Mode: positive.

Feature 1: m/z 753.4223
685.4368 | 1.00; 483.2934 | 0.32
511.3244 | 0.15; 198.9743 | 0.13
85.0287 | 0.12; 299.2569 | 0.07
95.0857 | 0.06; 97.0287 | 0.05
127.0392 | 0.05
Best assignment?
Low-mass fragments fit 97.0287 C5H5O2+, 95.0857 C7H11+, 85.0287 C4H5O2+. No formula scored well. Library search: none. tR 458 s.

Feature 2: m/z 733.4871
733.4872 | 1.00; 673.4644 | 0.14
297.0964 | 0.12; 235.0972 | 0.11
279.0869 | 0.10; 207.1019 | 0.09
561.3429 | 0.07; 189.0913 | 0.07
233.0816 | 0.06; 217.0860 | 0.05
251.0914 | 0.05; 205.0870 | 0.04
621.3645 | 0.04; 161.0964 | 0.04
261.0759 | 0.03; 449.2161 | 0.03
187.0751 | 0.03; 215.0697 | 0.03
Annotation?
Precursor loses C2H4O2 to 673.4644. Formula candidates: C40H70NaO10+ (score 0.24, explains 100%). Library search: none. tR 383 s.

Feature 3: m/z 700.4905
164.0085 | 1.00 "C2H8NNaO4P+"; 120.9662 | 0.90
537.4883 | 0.36; 559.4700 | 0.33 "C34H64NaO4+"
700.4886 | 0.29 "precursor"; 657.4442 | 0.23 "C34H67NaO8P+ (loss of C2H5N)"
523.4704 | 0.13; 95.0856 | 0.13 "C7H11+"
545.4529 | 0.12 "C33H62NaO4+"; 81.0701 | 0.09 "C6H9+"
83.0857 | 0.08 "C6H11+"; 643.4311 | 0.08 "C33H65NaO8P+ (loss of C3H7N)"
137.1322 | 0.07 "C10H17+"; 109.1010 | 0.04 "C8H13+"
97.1014 | 0.04 "C7H13+"
Identity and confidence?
Ion C36H72NNaO8P+, likely [M+Na]+ of C36H72NO8P; structure open. Class: Glycerophospholipids. Estimated probability 0.95. tR 334 s.
Ranked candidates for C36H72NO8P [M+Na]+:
CCCCCCCCCCCCCCC(=O)OCC(COP(=O)(O)OCCNC)OC(=O)CCCCCCCCCCCCCC 0.30
CCCCCCCCCCCCCCC(=O)OCC(COP(=O)(O)OCCCN)OC(=O)CCCCCCCCCCCCCC 0.04
none of these 0.66

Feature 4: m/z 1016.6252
1016.6277 | 1.00 "precursor"; 391.2681 | 0.12
481.2631 | 0.11; 320.2305 | 0.08
463.2562 | 0.05; 700.4631 | 0.04
626.2916 | 0.03; 673.2729 | 0.03 "C30H42N4NaO12+"
224.8544 | 0.02; 297.0337 | 0.02
234.0506 | 0.02; 200.8093 | 0.02
Which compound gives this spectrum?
[M+Na]+ of C50H87N7O13; a weak lead is CC(C)CCCCCCCC1CC(=O)NC(CCC(=O)O)C(=O)NC(CC(C)C)C(=O)NC(CC(C)C)C(=O)NC(C(C)C)C(=O)NC(CC(=O)O)C(=O)NC(CC(C)C)C(=O)NC(C(C)C)C(=O)O1 or something close to it. Class: Peptidomimetics. Estimated probability 0.53. tR 332 s.
Ranked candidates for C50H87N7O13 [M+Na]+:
CC(C)CCCCCCCC1CC(=O)NC(CCC(=O)O)C(=O)NC(CC(C)C)C(=O)NC(CC(C)C)C(=O)NC(C(C)C)C(=O)NC(CC(=O)O)C(=O)NC(CC(C)C)C(=O)NC(C(C)C)C(=O)O1 0.32
Lipopeptide NO, CC(C)CCCCCCC1CC(=O)NC(CCC(=O)O)C(=O)NC(CC(C)C)C(=O)NC(CC(C)C)C(=O)NC(C(C)C)C(=O)NC(CC(=O)O)C(=O)NC(CC(C)C)C(=O)NC(CC(C)C)C(=O)O1 0.10
CCCCCCCCCC1CC(=O)NC(CCC(=O)O)C(=O)NC(CC(C)C)C(=O)NC(CC(C)C)C(=O)NC(C(C)C)C(=O)NC(CC(=O)O)C(=O)NC(CC(C)C)C(=O)NC(CC(C)C)C(=O)O1 0.07
CCC(C)CCCCCCC1CC(=O)NC(CCC(=O)O)C(=O)NC(CC(C)C)C(=O)NC(CC(C)C)C(=O)NC(C(C)C)C(=O)NC(CC(=O)O)C(=O)NC(CC(C)C)C(=O)NC(C(C)C)C(=O)O1 0.03
none of these 0.48

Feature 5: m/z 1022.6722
86.0966 | 1.00 "C5H12N+"; 199.1808 | 0.29 "C11H23N2O+"
685.4498 | 0.27; 227.1760 | 0.25 "C12H23N2O2+"
201.1239 | 0.25 "C9H17N2O3+"; 356.2439 | 0.21
441.2730 | 0.18; 469.3267 | 0.18
338.2319 | 0.17; 84.0446 | 0.14 "C4H6NO+"
102.0550 | 0.13 "C4H8NO2+"; 328.1872 | 0.13
229.1187 | 0.10; 582.4103 | 0.10
451.3164 | 0.09; 185.1649 | 0.08 "C10H21N2O+"
130.0501 | 0.08 "C5H8NO3+"; 183.1129 | 0.08 "C9H15N2O2+"
Annotation?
Ion C52H92N7O13+, likely [M+H]+ of C52H91N7O13; structure open. Class: Peptidomimetics. Estimated probability 1.00. tR 344 s.
Ranked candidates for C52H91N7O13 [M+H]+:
Surfactin B, CC(C)CCCCCCCCC1CC(=O)NC(CCC(=O)O)C(=O)NC(CC(C)C)C(=O)NC(CC(C)C)C(=O)NC(C(C)C)C(=O)NC(CC(=O)O)C(=O)NC(CC(C)C)C(=O)NC(CC(C)C)C(=O)O1 0.30
CCC(C)CCCCCCCC1CC(=O)NC(CCC(=O)O)C(=O)NC(CC(C)C)C(=O)NC(CC(C)C)C(=O)NC(C(C)C)C(=O)NC(CC(=O)O)C(=O)NC(CC(C)C)C(=O)NC(CC(C)C)C(=O)O1 0.17
CCC(C)C1NC(=O)C(CC(C)C)NC(=O)C(CC(=O)O)NC(=O)C(C(C)C)NC(=O)C(CC(C)C)NC(=O)C(CC(C)C)NC(=O)C(CCC(=O)O)NC(=O)CC(CCCCCCCCC(C)C)OC1=O 0.16
Surfactin, CCCCCCCCCCCC1CC(=O)NC(CCC(=O)O)C(=O)NC(CC(C)C)C(=O)NC(CC(C)C)C(=O)NC(C(C)C)C(=O)NC(CC(=O)O)C(=O)NC(CC(C)C)C(=O)NC(CC(C)C)C(=O)O1 0.09
none of these 0.28

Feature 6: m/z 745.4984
195.0031 | 1.00 "C3H9NaO6P+"; 745.4990 | 0.60 "precursor"
685.4776 | 0.30 "C36H71NaO8P+ (loss of C2H4O2)"; 249.1598 | 0.08
379.2237 | 0.06; 491.3519 | 0.05 "C26H52O6P+"
721.7054 | 0.05
Identity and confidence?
Ion formula probably C38H75NaO10P+. Estimated probability 0.54. tR 361 s.

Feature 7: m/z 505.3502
505.3489 | 1.00 "precursor"; 393.2242 | 0.38 "C20H34NaO6+"
281.0991 | 0.11 "C12H18NaO6+"; 289.8858 | 0.03
485.7150 | 0.03; 500.2770 | 0.03
299.0752 | 0.02; 104.0101 | 0.02
Best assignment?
Ion formula probably C28H50NaO6+. Estimated probability 0.68. tR 369 s.
Ranked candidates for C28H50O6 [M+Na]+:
CCCCC(CC)COC(=O)C(=O)CC(C(=O)C(=O)OCC(CC)CCCC)C(C)(C)C(C)C 0.20
CCCCC(CC)COC(=O)C(=O)CC(C(=O)C(=O)OCC(CC)CCCC)C(C)(C)CCC 0.03
none of these 0.77

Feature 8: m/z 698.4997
105.0701 | 1.00 "C8H9+"; 413.3268 | 0.42 "C24H45O5+"
267.2678 | 0.32 "C18H35O+"; 129.0549 | 0.19 "C6H9O3+"
95.0856 | 0.18 "C7H11+"; 97.1012 | 0.14 "C7H13+"
81.0701 | 0.13 "C6H9+"; 533.3835 | 0.13 "C32H53O6+"
111.0442 | 0.11 "C6H7O2+"; 109.1013 | 0.11 "C8H13+"
85.1012 | 0.10 "C6H13+"; 83.0857 | 0.09 "C6H11+"
515.3718 | 0.08 "C32H51O5+"; 123.1169 | 0.04 "C9H15+"
83.0494 | 0.04 "C5H7O+"
Best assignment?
Ion formula probably C42H68NO7+. Estimated probability 0.81. tR 378 s.

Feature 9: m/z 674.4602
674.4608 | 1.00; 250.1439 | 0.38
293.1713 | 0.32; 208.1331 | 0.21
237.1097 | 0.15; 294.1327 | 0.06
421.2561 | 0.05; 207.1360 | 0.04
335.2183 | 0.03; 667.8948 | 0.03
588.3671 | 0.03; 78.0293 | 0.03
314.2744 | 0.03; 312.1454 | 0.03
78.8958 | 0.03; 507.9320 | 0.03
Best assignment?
Formula candidates: C37H65NNaO8+ (score 0.22, explains 79%). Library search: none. tR 363 s.

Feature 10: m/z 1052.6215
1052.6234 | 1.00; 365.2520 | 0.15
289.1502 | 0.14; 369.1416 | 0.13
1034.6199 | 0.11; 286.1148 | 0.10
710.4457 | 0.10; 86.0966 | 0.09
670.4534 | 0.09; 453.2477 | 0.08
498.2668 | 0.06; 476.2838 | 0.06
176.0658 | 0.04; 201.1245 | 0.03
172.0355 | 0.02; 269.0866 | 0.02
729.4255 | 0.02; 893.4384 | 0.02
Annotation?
Low-mass fragments fit 86.0966 C5H12N+. No formula scored well. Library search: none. tR 336 s.

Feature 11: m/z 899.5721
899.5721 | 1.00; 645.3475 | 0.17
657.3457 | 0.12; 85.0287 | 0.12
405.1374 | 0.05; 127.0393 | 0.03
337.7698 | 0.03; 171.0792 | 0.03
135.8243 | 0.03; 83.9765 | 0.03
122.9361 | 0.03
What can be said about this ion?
Low-mass fragments fit 127.0393 C6H7O3+, 85.0287 C4H5O2+. No formula scored well. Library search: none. tR 381 s.

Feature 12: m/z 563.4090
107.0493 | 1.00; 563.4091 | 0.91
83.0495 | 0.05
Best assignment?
Formula candidates: C37H55O4+ (score 0.57, explains 78%). If C37H55O4+: main product ions: 107.0493 C7H7O+, 83.0495 C5H7O+. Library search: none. tR 356 s.

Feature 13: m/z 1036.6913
86.0965 | 1.00 "C5H12N+"; 199.1806 | 0.31 "C11H23N2O+"
227.1757 | 0.24 "C12H23N2O2+"; 201.1234 | 0.24 "C9H17N2O3+"
84.0445 | 0.19 "C4H6NO+"; 370.2592 | 0.14
352.2487 | 0.14; 685.4502 | 0.14
102.0550 | 0.13 "C4H8NO2+"; 229.1184 | 0.11 "C10H17N2O4+"
328.1866 | 0.09 "C15H26N3O5+"; 441.2711 | 0.09
130.0499 | 0.08 "C5H8NO3+"; 183.1130 | 0.07 "C9H15N2O2+"
185.1649 | 0.07 "C10H21N2O+"; 240.2323 | 0.07 "C15H30NO+"
483.3434 | 0.07; 342.2027 | 0.07
Which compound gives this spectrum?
Ion C53H94N7O13+, likely [M+H]+ of C53H93N7O13; structure open. Class: Peptidomimetics. Estimated probability 1.00. tR 342 s.
Ranked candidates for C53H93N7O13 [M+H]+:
Surfactin C, CC(C)CCCCCCCCCC1CC(O)=NC(CCC(=O)O)C(O)=NC(CC(C)C)C(O)=NC(CC(C)C)C(O)=NC(C(C)C)C(O)=NC(CC(=O)O)C(O)=NC(CC(C)C)C(O)=NC(CC(C)C)C(=O)O1 0.30
CCCCCCCCCCCCC1CC(=O)NC(CCC(=O)O)C(=O)NC(CC(C)C)C(=O)NC(CC(C)C)C(=O)NC(C(C)C)C(=O)NC(CC(=O)O)C(=O)NC(CC(C)C)C(=O)NC(CC(C)C)C(=O)O1 0.15
CC(C)CCCCCCCCCCC1OC(=O)C(CC(C)C)NC(=O)C(CC(C)C)NC(=O)C(CC(=O)O)NC(=O)C(C(C)C)NC(=O)C(CC(C)C)NC(=O)C(CC(C)C)NC(=O)C(CCC(=O)O)NC1=O 0.07
CCC(C)CCCCCCCCC1CC(O)=NC(CCC(=O)O)C(O)=NC(CC(C)C)C(O)=NC(CC(C)C)C(O)=NC(C(C)C)C(O)=NC(CC(=O)O)C(O)=NC(CC(C)C)C(O)=NC(CC(C)C)C(=O)O1 0.06
CCC(C)CCCCCCCCC1CC(=O)NC(CCC(=O)O)C(=O)NC(CC(C)C)C(=O)NC(CC(C)C)C(=O)NC(C(C)C)C(=O)NC(CC(=O)O)C(=O)NC(CC(C)C)C(=O)NC(C(C)CC)C(=O)O1 0.05
none of these 0.37

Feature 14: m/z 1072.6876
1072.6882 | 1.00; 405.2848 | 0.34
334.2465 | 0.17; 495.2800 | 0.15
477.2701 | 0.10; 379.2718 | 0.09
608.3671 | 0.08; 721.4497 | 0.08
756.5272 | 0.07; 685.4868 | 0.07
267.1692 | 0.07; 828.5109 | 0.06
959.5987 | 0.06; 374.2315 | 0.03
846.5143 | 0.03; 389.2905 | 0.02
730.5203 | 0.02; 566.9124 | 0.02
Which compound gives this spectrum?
[M+Na]+ of C54H95N7O13; a weak lead is CC(C)CCCCCCCCCCC1CC(O)=NC(CCC(=O)O)C(O)=NC(CC(C)C)C(O)=NC(CC(C)C)C(O)=NC(CC(C)C)C(O)=NC(CC(=O)O)C(O)=NC(CC(C)C)C(O)=NC(C(C)C)C(=O)O1 or something close to it. Class: Peptidomimetics. Estimated probability 0.51. tR 347 s.

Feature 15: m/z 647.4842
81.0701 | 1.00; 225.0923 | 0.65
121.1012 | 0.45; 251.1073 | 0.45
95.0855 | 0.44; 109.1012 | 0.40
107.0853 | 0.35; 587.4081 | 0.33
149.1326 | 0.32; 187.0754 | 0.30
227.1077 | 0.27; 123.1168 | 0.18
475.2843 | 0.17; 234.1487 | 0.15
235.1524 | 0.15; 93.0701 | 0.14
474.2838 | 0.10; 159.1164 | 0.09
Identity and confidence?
Low-mass fragments fit 159.1164 C12H15+, 149.1326 C11H17+, 123.1168 C9H15+, 121.1012 C9H13+, 109.1012 C8H13+, 107.0853 C8H11+, 95.0855 C7H11+, 93.0701 C7H9+, 81.0701 C6H9+. Formula candidates: C34H67N2O9+ (score 0.26, explains 84%). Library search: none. tR 350 s.

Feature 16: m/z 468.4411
468.4415 | 1.00 "precursor"; 368.3527 | 0.77 "C23H46NO2+"
311.2939 | 0.54 "C20H39O2+"; 102.0914 | 0.17 "C5H12NO+"
328.3210 | 0.10 "C20H42NO2+"; 85.0651 | 0.05 "C5H9O+"
123.1167 | 0.04 "C9H15+"; 84.0809 | 0.04 "C5H10N+"
What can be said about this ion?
Likely CCCCCCCCCCCCCCCCCC(=O)OCCN1C(C)(C)CC(O)CC1(C)C or a close isomer (C29H57NO3, [M+H]+). Class: Fatty Acyls. Estimated probability 0.71. tR 350 s.
Ranked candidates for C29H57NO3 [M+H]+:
CCCCCCCCCCCCCCCCCC(=O)OCCN1C(C)(C)CC(O)CC1(C)C 0.71
none of these 0.29

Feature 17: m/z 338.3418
338.3419 | 1.00 "precursor"; 83.0857 | 0.47 "C6H11+"
97.1013 | 0.45 "C7H13+"; 95.0856 | 0.32 "C7H11+"
321.3154 | 0.31 "C22H41O+ (loss of NH3)"; 303.3044 | 0.30 "C22H39+ (loss of H2O + NH3)"
81.0701 | 0.29 "C6H9+"; 135.1169 | 0.24 "C10H15+"
121.1013 | 0.23 "C9H13+"; 111.1169 | 0.22 "C8H15+"
109.1013 | 0.20 "C8H13+"; 149.1328 | 0.18 "C11H17+"
114.0915 | 0.18 "C6H12NO+"; 100.0758 | 0.16 "C5H10NO+"
111.0806 | 0.13 "C7H11O+"; 107.0856 | 0.13 "C8H11+"
97.0650 | 0.13 "C6H9O+"; 93.0700 | 0.11 "C7H9+"
Best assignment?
Ion C22H44NO+, likely [M+H]+ of C22H43NO; structure open. Class: Fatty Acyls. Estimated probability 0.98. tR 370 s.

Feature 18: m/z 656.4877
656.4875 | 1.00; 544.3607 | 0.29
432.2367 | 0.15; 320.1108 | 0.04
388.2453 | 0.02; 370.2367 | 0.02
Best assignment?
Formula candidates: C33H71NO9P+ (score 0.18, explains 89%). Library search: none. tR 398 s.

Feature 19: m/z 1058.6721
1058.6746 | 1.00 "precursor"; 391.2669 | 0.19
320.2314 | 0.17; 481.2629 | 0.13
463.2507 | 0.12; 814.4979 | 0.06
365.2517 | 0.05; 707.4363 | 0.05
671.4735 | 0.04; 945.5742 | 0.04 "C48H82N4NaO13+"
742.5081 | 0.04; 431.1665 | 0.03
267.1693 | 0.03; 753.0553 | 0.03
144.0307 | 0.03
Best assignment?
Ion C53H93N7NaO13+, likely [M+Na]+ of C53H93N7O13; structure open. Class: Peptidomimetics. Estimated probability 0.94. tR 353 s.
Ranked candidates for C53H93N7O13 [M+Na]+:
Surfactin C, CC(C)CCCCCCCCCC1CC(O)=NC(CCC(=O)O)C(O)=NC(CC(C)C)C(O)=NC(CC(C)C)C(O)=NC(C(C)C)C(O)=NC(CC(=O)O)C(O)=NC(CC(C)C)C(O)=NC(CC(C)C)C(=O)O1 0.30
CC(C)CCCCCCCCCCC1OC(=O)C(CC(C)C)NC(=O)C(CC(C)C)NC(=O)C(CC(=O)O)NC(=O)C(C(C)C)NC(=O)C(CC(C)C)NC(=O)C(CC(C)C)NC(=O)C(CCC(=O)O)NC1=O 0.10
CCCCCCCCCCCCC1CC(=O)NC(CCC(=O)O)C(=O)NC(CC(C)C)C(=O)NC(CC(C)C)C(=O)NC(C(C)C)C(=O)NC(CC(=O)O)C(=O)NC(CC(C)C)C(=O)NC(CC(C)C)C(=O)O1 0.10
CCC(C)CCCCCCCCC1CC(O)=NC(CCC(=O)O)C(O)=NC(CC(C)C)C(O)=NC(CC(C)C)C(O)=NC(C(C)C)C(O)=NC(CC(=O)O)C(O)=NC(CC(C)C)C(O)=NC(CC(C)C)C(=O)O1 0.06
CCC(C)CCCCCCCCC1CC(=O)NC(CCC(=O)O)C(=O)NC(CC(C)C)C(=O)NC(CC(C)C)C(=O)NC(C(C)C)C(=O)NC(CC(=O)O)C(=O)NC(CC(C)C)C(=O)NC(C(C)CC)C(=O)O1 0.06
none of these 0.38

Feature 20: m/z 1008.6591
86.0966 | 1.00 "C5H12N+"; 199.1807 | 0.32 "C11H23N2O+"
227.1757 | 0.28 "C12H23N2O2+"; 201.1235 | 0.24 "C9H17N2O3+"
324.2178 | 0.22; 84.0445 | 0.16 "C4H6NO+"
342.2331 | 0.15 "C26H30+•"; 685.4503 | 0.14
441.2709 | 0.13; 102.0551 | 0.11 "C4H8NO2+"
328.1869 | 0.11; 229.1186 | 0.11 "C10H17N2O4+"
455.3140 | 0.10; 130.0499 | 0.08 "C5H8NO3+"
183.1127 | 0.08 "C9H15N2O2+"; 245.1862 | 0.07 "C12H25N2O3+"
185.1653 | 0.07 "C10H21N2O+"; 437.3027 | 0.07
Annotation?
Ion C51H90N7O13+, likely [M+H]+ of C51H89N7O13; structure open. Class: Peptidomimetics. Estimated probability 0.99. tR 336 s.
Ranked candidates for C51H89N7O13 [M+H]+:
Surfactin A, CC(C)CCCCCCCC1CC(=O)NC(CCC(=O)O)C(=O)NC(CC(C)C)C(=O)NC(CC(C)C)C(=O)NC(C(C)C)C(=O)NC(CC(=O)O)C(=O)NC(CC(C)C)C(=O)NC(CC(C)C)C(=O)O1 0.30
CCC(C)CCCCCCC1CC(=O)NC(CCC(=O)O)C(=O)NC(CC(C)C)C(=O)NC(CC(C)C)C(=O)NC(C(C)C)C(=O)NC(CC(=O)O)C(=O)NC(CC(C)C)C(=O)NC(C(C)CC)C(=O)O1 0.16
CCC(C)CCCCCCC1CC(=O)NC(CCC(=O)O)C(=O)NC(CC(C)C)C(=O)NC(CC(C)C)C(=O)NC(C(C)C)C(=O)NC(CC(=O)O)C(=O)NC(CC(C)C)C(=O)NC(CC(C)C)C(=O)O1 0.16
CCC(C)C1NC(=O)C(CC(C)C)NC(=O)C(CC(=O)O)NC(=O)C(C(C)C)NC(=O)C(CC(C)C)NC(=O)C(CC(C)C)NC(=O)C(CCC(=O)O)NC(=O)CC(CCCCCCCC(C)C)OC1=O 0.13
none of these 0.25

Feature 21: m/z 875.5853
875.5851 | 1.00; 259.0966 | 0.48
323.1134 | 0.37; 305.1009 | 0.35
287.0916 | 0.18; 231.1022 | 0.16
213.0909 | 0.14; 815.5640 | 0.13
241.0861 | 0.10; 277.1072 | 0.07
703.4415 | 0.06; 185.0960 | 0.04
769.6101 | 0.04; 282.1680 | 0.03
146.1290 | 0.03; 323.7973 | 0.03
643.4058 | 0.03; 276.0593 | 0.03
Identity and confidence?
Precursor loses C2H4O2 to 815.5640. Low-mass fragments fit 146.1290 C6H16N3O+. No formula scored well. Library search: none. tR 420 s.

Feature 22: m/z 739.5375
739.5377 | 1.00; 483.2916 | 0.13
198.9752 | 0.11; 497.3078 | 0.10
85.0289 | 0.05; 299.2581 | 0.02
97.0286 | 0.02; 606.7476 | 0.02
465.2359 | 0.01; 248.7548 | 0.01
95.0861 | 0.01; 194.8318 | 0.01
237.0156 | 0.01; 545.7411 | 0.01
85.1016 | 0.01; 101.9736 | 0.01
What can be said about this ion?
Low-mass fragments fit 97.0286 C5H5O2+, 95.0861 C7H11+, 85.1016 C6H13+, 85.0289 C4H5O2+. No formula scored well. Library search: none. tR 440 s.

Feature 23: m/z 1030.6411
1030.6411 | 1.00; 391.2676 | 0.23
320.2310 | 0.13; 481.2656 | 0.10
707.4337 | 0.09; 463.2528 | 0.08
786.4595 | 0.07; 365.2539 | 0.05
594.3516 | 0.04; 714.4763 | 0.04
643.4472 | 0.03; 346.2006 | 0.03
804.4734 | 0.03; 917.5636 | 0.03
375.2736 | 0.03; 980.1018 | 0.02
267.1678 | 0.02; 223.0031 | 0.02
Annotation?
Ion C51H89N7NaO13+, likely [M+Na]+ of C51H89N7O13; structure open. Estimated probability 0.97. tR 336 s.
Ranked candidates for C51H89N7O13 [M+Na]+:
Surfactin A, CC(C)CCCCCCCC1CC(=O)NC(CCC(=O)O)C(=O)NC(CC(C)C)C(=O)NC(CC(C)C)C(=O)NC(C(C)C)C(=O)NC(CC(=O)O)C(=O)NC(CC(C)C)C(=O)NC(CC(C)C)C(=O)O1 0.17
CCC(C)C1NC(=O)C(CC(C)C)NC(=O)C(CC(=O)O)NC(=O)C(C(C)C)NC(=O)C(CC(C)C)NC(=O)C(CC(C)C)NC(=O)C(CCC(=O)O)NC(=O)CC(CCCCCCCC(C)C)OC1=O 0.08
CCC(C)CCCCCCC1CC(=O)NC(CCC(=O)O)C(=O)NC(CC(C)C)C(=O)NC(CC(C)C)C(=O)NC(C(C)C)C(=O)NC(CC(=O)O)C(=O)NC(CC(C)C)C(=O)NC(CC(C)C)C(=O)O1 0.08
CCC(C)CCCCCCC1CC(=O)NC(CCC(=O)O)C(=O)NC(CC(C)C)C(=O)NC(CC(C)C)C(=O)NC(C(C)C)C(=O)NC(CC(=O)O)C(=O)NC(CC(C)C)C(=O)NC(C(C)CC)C(=O)O1 0.06
Gageostatin C, CCC(C)CC(C)CCCC=CC(=O)NC(CCC(=O)O)C(=O)NC(CC(C)C)C(=O)NC(CC(C)C)C(=O)NC(C(=O)NC(CC(=O)O)C(=O)NC(CC(C)C)C(=O)NC(CC(C)C)C(=O)O)C(C)C 0.03
none of these 0.58

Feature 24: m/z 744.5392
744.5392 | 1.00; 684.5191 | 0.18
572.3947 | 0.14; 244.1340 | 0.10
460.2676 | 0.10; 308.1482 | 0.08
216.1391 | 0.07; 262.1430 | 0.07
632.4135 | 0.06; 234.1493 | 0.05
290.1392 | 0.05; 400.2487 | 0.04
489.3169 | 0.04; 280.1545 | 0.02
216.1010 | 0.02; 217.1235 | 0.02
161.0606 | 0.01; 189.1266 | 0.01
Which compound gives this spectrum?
Precursor loses C2H4O2 to 684.5191. Formula candidates: C44H74NO8+ (score 0.41, explains 93%); C37H79NO11P+ (score 0.19, explains 97%). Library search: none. tR 394 s.

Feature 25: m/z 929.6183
929.6167 | 1.00 "precursor"; 645.3432 | 0.12 "C30H54NaO13+"
659.3634 | 0.12 "C31H56NaO13+"; 673.3763 | 0.08 "C32H58NaO13+"
405.1364 | 0.08 "C15H26NaO11+"; 85.0285 | 0.04 "C4H5O2+"
97.0283 | 0.03 "C5H5O2+"; 148.0570 | 0.03
760.0861 | 0.03; 551.3848 | 0.02
284.9067 | 0.02; 331.9578 | 0.02
267.8868 | 0.02; 110.9855 | 0.02
Identity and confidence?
Ion formula probably C48H90NaO15+. Estimated probability 0.60. tR 439 s.
Ranked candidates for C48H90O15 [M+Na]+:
CCC(C)CCCCCCCCCCCCC(=O)OCC(COC1OC(CO)C(O)C(OC2OC(CO)C(O)C(O)C2O)C1O)OC(=O)CCCCCCCCCCCCC(C)C 0.07
CCCCCCCCCCCCCCCCCC(=O)OC1(OC2(CO)OC(CO)C(O)C2O)OC(CO)C(O)C(O)C1(O)OC(=O)CCCCCCCCCCCCCCCCC 0.05
CCCCCCCCCCCCCCCCC(=O)OCC1OC(OCC(O)COC(=O)CCCCCCCCCCCCCCC)C(O)C(OC2OC(CO)C(O)C(O)C2O)C1O 0.03
none of these 0.85

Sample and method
Sample origin: Bacillus subtilis
Mass spectrometer: Q Exactive
Genotype: wild type
Study: IIN - Bacillus subtilis delta-SRF
Tags: Metabolomics, Surfactine, Bacillus subtilis, Ion Identity Networking
